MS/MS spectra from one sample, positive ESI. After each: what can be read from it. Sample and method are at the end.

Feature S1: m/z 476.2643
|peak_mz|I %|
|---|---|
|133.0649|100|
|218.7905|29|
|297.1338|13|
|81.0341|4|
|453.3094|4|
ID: Best ion formula, uncertain: C26H38NO7+. Estimated probability 0.80. Eluted at 292 s.
Assigned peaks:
m/z 81.0341 C5H5O+
m/z 133.0649 C9H9O+
m/z 297.1338 C15H21O6+
Chance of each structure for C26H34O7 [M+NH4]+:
0.14 1,3-Dideacetyl-7-Deacetoxy-7-Oxokhivorin, CC1(C)C(O)CC(O)C2(C)C1CC(=O)C1(C)C2CCC2(C)C(c3ccoc3)OC(=O)C3OC321
0.86 something else

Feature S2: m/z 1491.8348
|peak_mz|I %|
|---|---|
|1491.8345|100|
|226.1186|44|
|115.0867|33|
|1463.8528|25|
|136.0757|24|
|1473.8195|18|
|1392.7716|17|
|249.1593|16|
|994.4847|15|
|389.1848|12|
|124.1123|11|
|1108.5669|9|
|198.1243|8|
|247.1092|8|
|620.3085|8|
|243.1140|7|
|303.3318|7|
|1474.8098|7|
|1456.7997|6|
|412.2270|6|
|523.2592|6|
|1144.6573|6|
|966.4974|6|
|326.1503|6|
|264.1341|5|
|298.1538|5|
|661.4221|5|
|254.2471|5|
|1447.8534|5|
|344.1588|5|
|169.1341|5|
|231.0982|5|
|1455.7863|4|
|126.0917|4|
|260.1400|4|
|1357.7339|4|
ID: C74H115N12O20+; most likely C74H114N12O20 as [M+H]+. No structure assigned. Likely class: Peptidomimetics. Estimated probability 0.87. Eluted at 305 s.
Assigned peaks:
m/z 115.0867 C5H11N2O+
m/z 124.1123 C8H14N+
m/z 126.0917 C7H12NO+
m/z 136.0757 C8H10NO+
m/z 169.1341 C9H17N2O+
m/z 198.1243 C9H16N3O2+
m/z 226.1186 C10H16N3O3+
m/z 231.0982 C9H15N2O5+
m/z 243.1140 C14H15N2O2+
m/z 249.1593 C14H21N2O2+
m/z 260.1400 C14H18N3O2+
m/z 264.1341 C13H18N3O3+
m/z 298.1538 C13H16N9+
m/z 326.1503 C18H20N3O3+
m/z 344.1588 C14H18N9O2+
m/z 1456.7997 C74H110N11O19+ (loss of H2O + NH3)
m/z 1474.8098 C74H112N11O20+ (loss of NH3)
m/z 1491.8345 C74H115N12O20+ (precursor)
Chance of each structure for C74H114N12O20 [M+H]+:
0.26 Plipastatin B 1, CCCCCCCCCCCCCC(O)CC(=O)NC(CCC(=O)O)C(=O)NC(CCCN)C(=O)NC1Cc2ccc(cc2)OC(=O)C(C(C)CC)NC(=O)C(Cc2ccc(O)cc2)NC(=O)C(CCC(N)=O)NC(=O)C2CCCN2C(=O)C(C(C)C)NC(=O)C(CCC(=O)O)NC(=O)C(C(C)O)NC1=O
0.05 SNA-60-367-8, CCCCCCCCCCCCCCC(O)CC(=O)NC(CCC(=O)O)C(=O)NC(CCCN)C(=O)NC1Cc2ccc(cc2)OC(=O)C(C(C)C)NC(=O)C(Cc2ccc(O)cc2)NC(=O)C(CCC(N)=O)NC(=O)C2CCCN2C(=O)C(C(C)C)NC(=O)C(CCC(=O)O)NC(=O)C(C(C)O)NC1=O
0.04 SNA-60-367-5, CCC(C)C1N=C(O)C(Cc2ccc(O)cc2)N=C(O)C(CCC(N)=O)N=C(O)C2CCCN2C(=O)C(C(C)C)N=C(O)C(CCC(=O)O)N=C(O)C(C(C)O)N=C(O)C(NC(=O)C(CCCN)NC(=O)C(CCC(=O)O)NC(=O)CC(O)CCCCCCCCCCC(C)C)Cc2ccc(cc2)OC1=O
0.65 something else

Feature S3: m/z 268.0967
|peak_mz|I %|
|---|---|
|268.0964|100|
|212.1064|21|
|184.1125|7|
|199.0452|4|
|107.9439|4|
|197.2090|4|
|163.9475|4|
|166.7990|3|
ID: The ion is C16H14NO3+. Likely class: Coumarins and derivatives. Estimated probability 0.96. Eluted at 297 s.
Assigned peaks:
m/z 184.1125 C13H14N+ (loss of C3O3)
m/z 212.1064 C14H14NO+ (loss of C2O2)
m/z 268.0964 C16H14NO3+ (precursor)
Chance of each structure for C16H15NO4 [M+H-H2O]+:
0.30 Coumarin 343, O=C(O)c1cc2cc3c4c(c2oc1=O)CCCN4CCC3
0.70 something else

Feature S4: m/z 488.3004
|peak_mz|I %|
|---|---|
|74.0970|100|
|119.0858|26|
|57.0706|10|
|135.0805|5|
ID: Candidate ion formulas, none certain: C28H42NO6+ (score 0.74, explains 85%). Assuming C28H42NO6+: assigned ions: 135.0805 C9H11O+, 119.0858 C9H11+, 74.0970 C4H12N+, 57.0706 C4H9+. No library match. Eluted at 309 s.

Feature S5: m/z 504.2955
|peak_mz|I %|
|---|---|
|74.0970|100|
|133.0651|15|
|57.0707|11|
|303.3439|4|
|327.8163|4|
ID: Best ion formula, uncertain: C28H42NO7+. This scan alone may not settle the call. Estimated probability 0.69. Eluted at 300 s.
Assigned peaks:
m/z 57.0707 C4H9+
m/z 74.0970 C4H12N+
m/z 133.0651 C9H9O+

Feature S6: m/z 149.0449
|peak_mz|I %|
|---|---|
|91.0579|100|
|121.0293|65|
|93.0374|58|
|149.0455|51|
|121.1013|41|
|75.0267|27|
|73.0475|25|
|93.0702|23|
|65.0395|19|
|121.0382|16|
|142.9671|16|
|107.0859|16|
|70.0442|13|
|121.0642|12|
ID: Formula: undetermined. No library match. Eluted at 293 s.

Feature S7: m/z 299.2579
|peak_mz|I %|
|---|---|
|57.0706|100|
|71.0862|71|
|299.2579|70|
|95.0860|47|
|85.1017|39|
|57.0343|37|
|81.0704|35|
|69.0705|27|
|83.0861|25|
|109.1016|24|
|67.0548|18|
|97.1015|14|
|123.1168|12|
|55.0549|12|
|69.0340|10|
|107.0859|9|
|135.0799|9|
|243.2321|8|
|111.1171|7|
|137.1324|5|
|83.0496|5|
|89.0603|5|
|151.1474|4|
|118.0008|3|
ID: Probably MG 15:0, C18H36O4, as [M+H-H2O]+. Estimated probability 0.81. Eluted at 311 s.
Assigned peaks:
m/z 55.0549 C4H7+
m/z 57.0343 C3H5O+
m/z 57.0706 C4H9+
m/z 67.0548 C5H7+
m/z 69.0340 C4H5O+
m/z 69.0705 C5H9+
m/z 71.0862 C5H11+
m/z 81.0704 C6H9+
m/z 83.0496 C5H7O+
m/z 83.0861 C6H11+
m/z 85.1017 C6H13+
m/z 95.0860 C7H11+
m/z 97.1015 C7H13+
m/z 107.0859 C8H11+
m/z 109.1016 C8H13+
m/z 111.1171 C8H15+
m/z 123.1168 C9H15+
m/z 135.0799 C9H11O+
m/z 137.1324 C10H17+
m/z 243.2321 C15H31O2+ (loss of C3H4O)
m/z 299.2579 C18H35O3+ (precursor)

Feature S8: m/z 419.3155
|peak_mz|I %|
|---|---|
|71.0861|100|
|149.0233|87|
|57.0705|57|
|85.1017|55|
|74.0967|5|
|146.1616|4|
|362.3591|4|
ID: C26H43O4+; most likely C26H42O4 as [M+H]+. No structure assigned. Likely class: Benzene and substituted derivatives. Estimated probability 0.98. Eluted at 296 s.
Assigned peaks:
m/z 57.0705 C4H9+
m/z 71.0861 C5H11+
m/z 85.1017 C6H13+
m/z 149.0233 C8H5O3+
Chance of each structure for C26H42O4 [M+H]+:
0.30 Diisononyl phthalate, CC(C)CCCCCCOC(=O)c1ccccc1C(=O)OCCCCCCC(C)C
0.05 Bis(3,5,5-trimethylhexyl) phthalate, CC(CCOC(=O)c1ccccc1C(=O)OCCC(C)CC(C)(C)C)CC(C)(C)C
0.03 bis(2,4-dimethylheptyl) benzene-1,2-dicarboxylate, CCCC(C)CC(C)COC(=O)c1ccccc1C(=O)OCC(C)CC(C)CCC
0.62 something else

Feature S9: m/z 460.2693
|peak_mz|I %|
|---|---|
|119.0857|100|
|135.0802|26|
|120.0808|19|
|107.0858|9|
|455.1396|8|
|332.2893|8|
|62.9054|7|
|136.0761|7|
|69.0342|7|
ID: Best ion formula, uncertain: C26H38NO6+. This scan alone may not settle the call. Estimated probability 0.70. Eluted at 298 s.
Assigned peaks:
m/z 69.0342 C4H5O+
m/z 107.0858 C8H11+
m/z 119.0857 C9H11+
m/z 135.0802 C9H11O+

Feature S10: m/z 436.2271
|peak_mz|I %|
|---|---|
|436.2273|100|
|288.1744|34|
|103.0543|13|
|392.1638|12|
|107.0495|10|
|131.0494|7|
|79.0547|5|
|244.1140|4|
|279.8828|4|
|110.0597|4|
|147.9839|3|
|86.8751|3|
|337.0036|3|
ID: Best ion formula, uncertain: C30H30NO2+. Estimated probability 0.57. Eluted at 299 s.
Assigned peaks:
m/z 79.0547 C6H7+
m/z 103.0543 C8H7+
m/z 107.0495 C7H7O+
m/z 110.0597 C6H8NO+
m/z 131.0494 C9H7O+
m/z 288.1744 C21H22N+
m/z 436.2273 C30H30NO2+ (precursor)

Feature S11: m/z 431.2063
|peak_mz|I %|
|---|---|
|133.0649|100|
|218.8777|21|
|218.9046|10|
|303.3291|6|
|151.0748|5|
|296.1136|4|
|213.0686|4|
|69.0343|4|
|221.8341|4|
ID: Best ion formula, uncertain: C24H31O7+. This scan alone may not settle the call. Estimated probability 0.81. Eluted at 307 s.
Assigned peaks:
m/z 133.0649 C9H9O+
m/z 151.0748 C9H11O2+

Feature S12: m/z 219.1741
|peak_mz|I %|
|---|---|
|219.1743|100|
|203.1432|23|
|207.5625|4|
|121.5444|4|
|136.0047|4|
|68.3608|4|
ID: The ion is C15H23O+. This scan alone may not settle the call. Estimated probability 0.96. Eluted at 312 s.
Assigned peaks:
m/z 203.1432 C14H19O+ (loss of CH4)
m/z 219.1743 C15H23O+ (precursor)

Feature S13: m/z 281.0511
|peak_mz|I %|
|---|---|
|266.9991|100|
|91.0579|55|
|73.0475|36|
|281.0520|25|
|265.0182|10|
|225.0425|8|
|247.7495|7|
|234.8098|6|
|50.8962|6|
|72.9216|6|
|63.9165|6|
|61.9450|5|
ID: Likely siloxane background ion. Estimated probability 0.95. Eluted at 302 s.

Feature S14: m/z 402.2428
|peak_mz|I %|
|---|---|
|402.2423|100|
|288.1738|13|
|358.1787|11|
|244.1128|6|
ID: Best ion formula, uncertain: C27H32NO2+. Eluted at 290 s.

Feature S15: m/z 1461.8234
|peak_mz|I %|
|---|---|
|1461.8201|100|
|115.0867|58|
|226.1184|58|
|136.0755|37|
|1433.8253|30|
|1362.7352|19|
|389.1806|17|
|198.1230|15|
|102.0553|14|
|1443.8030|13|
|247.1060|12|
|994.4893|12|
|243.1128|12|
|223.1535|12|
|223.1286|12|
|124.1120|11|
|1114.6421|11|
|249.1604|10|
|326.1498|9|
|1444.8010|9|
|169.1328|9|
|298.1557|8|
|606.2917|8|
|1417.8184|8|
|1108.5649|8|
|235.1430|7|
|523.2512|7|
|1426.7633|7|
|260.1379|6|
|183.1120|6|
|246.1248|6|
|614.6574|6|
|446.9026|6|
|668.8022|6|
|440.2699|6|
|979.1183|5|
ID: C73H113N12O19+; most likely C73H112N12O19 as [M+H]+. No structure assigned. Likely class: Peptidomimetics. Estimated probability 0.86. Eluted at 312 s.
Assigned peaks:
m/z 102.0553 C4H8NO2+
m/z 115.0867 C5H11N2O+
m/z 124.1120 C8H14N+
m/z 136.0755 C8H10NO+
m/z 183.1120 C7H13N5O+•
m/z 198.1230 C7H14N6O+•
m/z 223.1286 C8H19N2O5+
m/z 226.1184 C10H16N3O3+
m/z 235.1430 C11H17N5O+•
m/z 243.1128 C14H15N2O2+
m/z 246.1248 C13H16N3O2+
m/z 247.1060 C9H11N8O+
m/z 249.1604 C14H21N2O2+
m/z 260.1379 C10H14N9+
m/z 298.1557 C17H20N3O2+
m/z 326.1498 C18H20N3O3+
m/z 440.2699 C29H34N3O+
m/z 1362.7352 C71H100N11O16+ (loss of C2H13NO3)
m/z 1444.8010 C73H110N11O19+ (loss of NH3)
m/z 1461.8201 C73H113N12O19+ (precursor)

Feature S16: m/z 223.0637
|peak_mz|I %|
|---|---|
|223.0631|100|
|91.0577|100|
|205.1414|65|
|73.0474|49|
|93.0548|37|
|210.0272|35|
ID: Likely metal adduct ion. This scan alone may not settle the call. Estimated probability 0.82. Eluted at 303 s.

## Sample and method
The study covers: Botrytis cinerea, Bacillus subtilis
MS platform: Q Exactive HF
Preparation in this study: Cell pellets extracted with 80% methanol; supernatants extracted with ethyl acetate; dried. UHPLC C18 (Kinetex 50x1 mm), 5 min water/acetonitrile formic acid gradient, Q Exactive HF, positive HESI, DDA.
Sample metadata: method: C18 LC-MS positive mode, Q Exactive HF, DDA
Data set: Botrytis-Bacillus - Interaction
